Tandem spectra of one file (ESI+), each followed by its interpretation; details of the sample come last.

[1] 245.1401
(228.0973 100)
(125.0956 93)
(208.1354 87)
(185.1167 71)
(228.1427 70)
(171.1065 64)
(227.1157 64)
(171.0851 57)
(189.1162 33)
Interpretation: Tentative composition C12H21O5+. A better scan would help confirm this. tR 2.9 min.

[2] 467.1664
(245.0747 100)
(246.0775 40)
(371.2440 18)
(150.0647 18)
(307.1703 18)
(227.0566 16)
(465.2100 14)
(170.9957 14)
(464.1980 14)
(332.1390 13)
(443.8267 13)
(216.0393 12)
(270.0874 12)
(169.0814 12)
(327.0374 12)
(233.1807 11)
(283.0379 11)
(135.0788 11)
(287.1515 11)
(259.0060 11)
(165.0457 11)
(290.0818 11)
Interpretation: Composition C24H28NaO8+; not identified further. Another ion of the same compound would help confirm this. Some main peaks are unassigned, so the spectrum may be mixed. tR 4.7 min.

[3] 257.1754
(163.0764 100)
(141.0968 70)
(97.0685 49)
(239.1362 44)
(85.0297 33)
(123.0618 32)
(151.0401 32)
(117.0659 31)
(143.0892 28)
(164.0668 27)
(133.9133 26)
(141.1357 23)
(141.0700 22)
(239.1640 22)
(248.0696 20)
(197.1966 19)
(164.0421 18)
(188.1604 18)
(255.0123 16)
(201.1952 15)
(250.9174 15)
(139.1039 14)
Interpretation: Losses from the precursor: H2O to 239.1640. Low-mass fragments fit 85.0297 C4H5O2+. tR 5.0 min.

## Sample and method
Organism: Homo sapiens
Acquired on: maXis
Treatment: decomposition of donor body outdoors
Extract: 80% methanol
Method: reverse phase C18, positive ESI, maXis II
Material: skin swab
Clinical group: deceased
Project: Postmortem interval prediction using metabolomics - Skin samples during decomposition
